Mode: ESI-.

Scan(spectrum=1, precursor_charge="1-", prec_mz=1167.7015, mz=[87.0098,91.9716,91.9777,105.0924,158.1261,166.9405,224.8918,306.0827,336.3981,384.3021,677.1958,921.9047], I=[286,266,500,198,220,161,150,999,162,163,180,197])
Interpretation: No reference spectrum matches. Formula: undetermined. Low-mass fragments fit 105.0924 C5H13O2-, 87.0098 C3H3O3-. It comes off at 7.2 min. CE 27.5.

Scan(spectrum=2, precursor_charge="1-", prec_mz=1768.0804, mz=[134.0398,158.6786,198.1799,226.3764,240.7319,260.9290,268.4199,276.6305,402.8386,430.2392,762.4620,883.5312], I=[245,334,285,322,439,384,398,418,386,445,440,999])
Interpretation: Best ion formula, uncertain: C94H161O26P2-. Another ion of the same compound would help confirm this. Some main peaks are unassigned, so the spectrum may be mixed. It comes off at 8.0 min. CE 27.5.

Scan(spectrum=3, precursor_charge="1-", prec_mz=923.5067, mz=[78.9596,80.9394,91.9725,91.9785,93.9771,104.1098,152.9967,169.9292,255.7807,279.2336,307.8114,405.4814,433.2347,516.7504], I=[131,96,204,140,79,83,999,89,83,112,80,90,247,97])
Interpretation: Best ion formula, uncertain: C45H81O15P2-. The call may need more than this one scan. It comes off at 5.7 min. CE 27.5.
Peak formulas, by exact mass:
  m/z 78.9596 O3P-
  m/z 152.9967 C3H6O5P-
  m/z 279.2336 C18H31O2-

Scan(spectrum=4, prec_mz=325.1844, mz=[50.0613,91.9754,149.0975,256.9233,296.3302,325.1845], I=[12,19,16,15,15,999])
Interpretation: Best ion formula, uncertain: C18H29O3S-. It comes off at 5.8 min. CE 27.5.

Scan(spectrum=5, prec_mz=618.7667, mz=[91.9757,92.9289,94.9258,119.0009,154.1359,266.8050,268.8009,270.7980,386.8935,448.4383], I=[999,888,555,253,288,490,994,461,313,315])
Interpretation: Reads as inorganic or metal-containing ion. It comes off at 1.3 min. CE 27.5.

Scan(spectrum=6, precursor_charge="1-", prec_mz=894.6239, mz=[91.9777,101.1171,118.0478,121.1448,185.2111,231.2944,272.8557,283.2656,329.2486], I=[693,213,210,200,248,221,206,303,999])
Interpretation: Best ion formula, uncertain: C50H89NO10P-. Some main peaks are unassigned, so the spectrum may be mixed. It comes off at 12.0 min. CE 27.5.

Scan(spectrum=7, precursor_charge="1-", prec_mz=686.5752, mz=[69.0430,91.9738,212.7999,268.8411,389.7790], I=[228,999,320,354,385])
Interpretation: Reads as inorganic or metal-containing ion. It comes off at 12.1 min. CE 27.5.

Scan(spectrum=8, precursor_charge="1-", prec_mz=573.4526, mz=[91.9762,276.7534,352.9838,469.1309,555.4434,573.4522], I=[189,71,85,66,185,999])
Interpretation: Best ion formula, uncertain: C36H61O5-. It comes off at 5.2 min. CE 27.5.
Peak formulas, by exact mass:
  m/z 555.4434 C36H59O4-
  m/z 573.4522 C36H61O5- (precursor)

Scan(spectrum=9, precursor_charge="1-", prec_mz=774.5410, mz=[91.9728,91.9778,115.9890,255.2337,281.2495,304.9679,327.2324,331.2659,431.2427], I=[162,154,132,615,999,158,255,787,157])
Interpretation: Best ion formula, uncertain: C45H77NO7P-. A better scan would help confirm this. It comes off at 10.2 min. CE 27.5.
Peak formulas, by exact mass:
  m/z 255.2337 C16H31O2-
  m/z 281.2495 C18H33O2-
  m/z 331.2659 C22H35O2-

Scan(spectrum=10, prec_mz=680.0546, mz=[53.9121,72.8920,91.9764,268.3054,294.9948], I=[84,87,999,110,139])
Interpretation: Reads as inorganic or metal-containing ion. It comes off at 3.9 min. CE 27.5.

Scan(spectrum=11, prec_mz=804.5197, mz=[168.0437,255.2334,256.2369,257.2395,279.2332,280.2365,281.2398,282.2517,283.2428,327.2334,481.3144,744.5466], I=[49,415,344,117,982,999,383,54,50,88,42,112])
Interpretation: Best ion formula, uncertain: C45H75NO9P-. Another ion of the same compound would help confirm this. The spectrum may be mixed. It comes off at 9.0 min. CE 27.5.
Peak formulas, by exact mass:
  m/z 168.0437 C4H11NO4P-
  m/z 255.2334 C16H31O2-
  m/z 279.2332 C18H31O2-

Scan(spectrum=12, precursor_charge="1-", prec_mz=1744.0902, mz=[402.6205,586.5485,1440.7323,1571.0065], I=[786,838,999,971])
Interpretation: Best ion formula, uncertain: C92H161O26P2-. Another ion of the same compound would help confirm this. Some main peaks are unassigned, so the spectrum may be mixed. It comes off at 8.8 min. CE 27.5.

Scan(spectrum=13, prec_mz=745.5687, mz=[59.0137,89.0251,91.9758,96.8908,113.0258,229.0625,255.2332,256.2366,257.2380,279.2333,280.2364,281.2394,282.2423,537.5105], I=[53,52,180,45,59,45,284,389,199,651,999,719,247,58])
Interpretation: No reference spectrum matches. Formula: undetermined. Low-mass fragments fit 113.0258 C5H5O3-, 89.0251 C3H5O3-, 59.0137 C2H3O2-. It comes off at 9.1 min. CE 27.5.

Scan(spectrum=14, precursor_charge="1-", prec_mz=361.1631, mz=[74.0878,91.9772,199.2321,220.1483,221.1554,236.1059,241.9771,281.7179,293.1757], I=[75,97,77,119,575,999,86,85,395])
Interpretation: C18H26NaO6-; most likely C17H26O4 as [M-H+HCOONa]-. No structure assigned. Another ion of the same compound would help confirm this. It comes off at 5.9 min. CE 27.5.
Peak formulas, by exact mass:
  m/z 220.1483 C14H20O2-•
  m/z 221.1554 C14H21O2-
  m/z 236.1059 C13H16O4-•

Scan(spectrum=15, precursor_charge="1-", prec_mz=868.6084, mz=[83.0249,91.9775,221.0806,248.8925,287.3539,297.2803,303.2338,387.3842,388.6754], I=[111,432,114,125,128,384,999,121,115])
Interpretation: Best ion formula, uncertain: C48H87NO10P-. Another ion of the same compound would help confirm this. It comes off at 12.4 min. CE 27.5.
Peak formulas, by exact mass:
  m/z 297.2803 C19H37O2-
  m/z 303.2338 C20H31O2-
  m/z 387.3842 C24H51O3-

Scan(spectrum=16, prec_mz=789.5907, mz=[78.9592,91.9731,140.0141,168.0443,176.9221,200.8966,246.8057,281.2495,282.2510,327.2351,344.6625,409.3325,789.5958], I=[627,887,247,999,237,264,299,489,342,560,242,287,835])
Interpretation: Best ion formula, uncertain: C46H82N2O6P-. Another ion of the same compound would help confirm this. The spectrum may be mixed. It comes off at 9.1 min. CE 27.5.
Peak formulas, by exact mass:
  m/z 78.9592 O3P-
  m/z 168.0443 C4H11NO4P-
  m/z 281.2495 C18H33O2-
  m/z 327.2351 C22H31O2-
  m/z 789.5958 C46H82N2O6P- (precursor)

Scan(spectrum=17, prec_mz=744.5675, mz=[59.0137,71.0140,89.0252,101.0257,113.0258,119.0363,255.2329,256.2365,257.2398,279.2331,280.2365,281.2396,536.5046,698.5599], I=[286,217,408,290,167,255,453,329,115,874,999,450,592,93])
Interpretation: Best ion formula, uncertain: C41H78NO10-. It comes off at 9.0 min. CE 27.5.
Peak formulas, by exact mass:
  m/z 59.0137 C2H3O2-
  m/z 71.0140 C3H3O2-
  m/z 89.0252 C3H5O3-
  m/z 101.0257 C4H5O3-
  m/z 113.0258 C5H5O3-
  m/z 119.0363 C4H7O4-
  m/z 255.2329 C16H31O2-
  m/z 279.2331 C18H31O2-
  m/z 536.5046 C34H66NO3-
  m/z 698.5599 C40H76NO8-

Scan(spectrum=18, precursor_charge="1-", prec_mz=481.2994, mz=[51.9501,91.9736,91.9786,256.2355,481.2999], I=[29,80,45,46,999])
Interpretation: Best ion formula, uncertain: C27H45O5S-. It comes off at 4.4 min. CE 27.5.

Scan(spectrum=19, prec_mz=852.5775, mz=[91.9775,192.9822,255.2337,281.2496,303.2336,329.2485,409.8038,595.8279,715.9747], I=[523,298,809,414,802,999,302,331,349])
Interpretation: Probably PC 38:5, C46H82NO8P, as [M+HCOO]-. It comes off at 10.7 min. CE 27.5.
Peak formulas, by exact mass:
  m/z 255.2337 C16H31O2-
  m/z 281.2496 C18H33O2-
  m/z 303.2336 C20H31O2-
  m/z 329.2485 C22H33O2-

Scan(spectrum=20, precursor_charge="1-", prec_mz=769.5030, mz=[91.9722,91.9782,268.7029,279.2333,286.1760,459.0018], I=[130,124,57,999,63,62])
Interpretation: C42H74O10P-; most likely C42H75O10P as [M-H]-. No structure assigned. Class: Glycerophospholipids. It comes off at 6.9 min. CE 27.5.
Peak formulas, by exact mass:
  m/z 279.2333 C18H31O2-

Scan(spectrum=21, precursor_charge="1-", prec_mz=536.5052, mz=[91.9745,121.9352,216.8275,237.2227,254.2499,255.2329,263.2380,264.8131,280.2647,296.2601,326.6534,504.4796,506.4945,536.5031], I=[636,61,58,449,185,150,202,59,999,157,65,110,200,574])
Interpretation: A weak lead: Cer 34:1;O2, C34H67NO3, [M-H]-. It comes off at 10.5 min. CE 27.5.
Peak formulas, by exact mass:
  m/z 237.2227 C16H29O-
  m/z 254.2499 C16H32NO-
  m/z 255.2329 C16H31O2-
  m/z 263.2380 C18H31O-
  m/z 280.2647 C18H34NO-
  m/z 296.2601 C18H34NO2-
  m/z 504.4796 C33H62NO2-
  m/z 506.4945 C33H64NO2-
  m/z 536.5031 C34H66NO3- (precursor)

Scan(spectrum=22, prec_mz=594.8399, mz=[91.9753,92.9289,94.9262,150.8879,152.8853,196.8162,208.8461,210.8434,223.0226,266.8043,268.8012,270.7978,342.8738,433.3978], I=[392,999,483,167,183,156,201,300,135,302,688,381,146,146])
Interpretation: Reads as inorganic or metal-containing ion. The spectrum may be mixed. It comes off at 1.3 min. CE 27.5.

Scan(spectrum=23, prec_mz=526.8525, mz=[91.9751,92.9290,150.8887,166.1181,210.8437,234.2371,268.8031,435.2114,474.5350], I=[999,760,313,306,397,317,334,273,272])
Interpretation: Reads as inorganic or metal-containing ion. It comes off at 1.3 min. CE 27.5.

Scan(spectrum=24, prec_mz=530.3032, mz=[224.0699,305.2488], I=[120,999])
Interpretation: Probably LPC 16:0, C24H50NO7P, as [M+Cl]-. The spectrum may be mixed. It comes off at 2.9 min. CE 27.5.

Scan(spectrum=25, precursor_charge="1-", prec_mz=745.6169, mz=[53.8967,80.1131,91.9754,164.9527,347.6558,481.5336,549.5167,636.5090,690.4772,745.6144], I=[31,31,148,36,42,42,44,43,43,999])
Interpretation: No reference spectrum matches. Candidate ion formulas, none certain: C43H86O7P- 0.19. It comes off at 17.4 min. CE 27.5.

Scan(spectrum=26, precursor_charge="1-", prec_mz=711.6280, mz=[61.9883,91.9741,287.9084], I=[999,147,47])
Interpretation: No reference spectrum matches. Candidate ion formulas, none certain: C42H83N2O6- 0.10. It comes off at 17.9 min. CE 27.5.

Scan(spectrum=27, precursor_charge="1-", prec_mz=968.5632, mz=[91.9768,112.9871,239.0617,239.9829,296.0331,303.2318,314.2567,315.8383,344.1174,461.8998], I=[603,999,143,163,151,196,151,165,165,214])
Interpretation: Best ion formula, uncertain: C52H84NNaO12P-. Another ion of the same compound would help confirm this. It comes off at 8.1 min. CE 27.5.
Peak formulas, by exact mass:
  m/z 112.9871 C2H2NaO4-

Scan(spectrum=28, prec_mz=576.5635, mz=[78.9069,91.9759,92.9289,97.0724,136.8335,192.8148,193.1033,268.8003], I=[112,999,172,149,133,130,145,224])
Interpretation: Reads as inorganic or metal-containing ion. It comes off at 1.4 min. CE 27.5.

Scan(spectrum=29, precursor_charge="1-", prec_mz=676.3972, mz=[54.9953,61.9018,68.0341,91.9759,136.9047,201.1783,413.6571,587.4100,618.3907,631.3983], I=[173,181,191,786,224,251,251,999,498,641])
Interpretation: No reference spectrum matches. Candidate ion formulas, none certain: C37H59NO8P- 0.27. It comes off at 31.5 min. CE 27.5.

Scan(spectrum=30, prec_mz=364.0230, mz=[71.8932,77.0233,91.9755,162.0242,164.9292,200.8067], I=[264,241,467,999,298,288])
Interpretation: Reads as inorganic or metal-containing ion. It comes off at 1.4 min. CE 27.5.

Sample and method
Species: Mus musculus
MS platform: Thermo Q Exactive Orbitrap
Treatment: dimethyl fumarate
Material: blood plasma
Medium: high-fat diet
Run details: diet: HFD; chromatography: Reversed phase; Thermo Acclaim C30 (150 x 2.1mm,3um)
Title: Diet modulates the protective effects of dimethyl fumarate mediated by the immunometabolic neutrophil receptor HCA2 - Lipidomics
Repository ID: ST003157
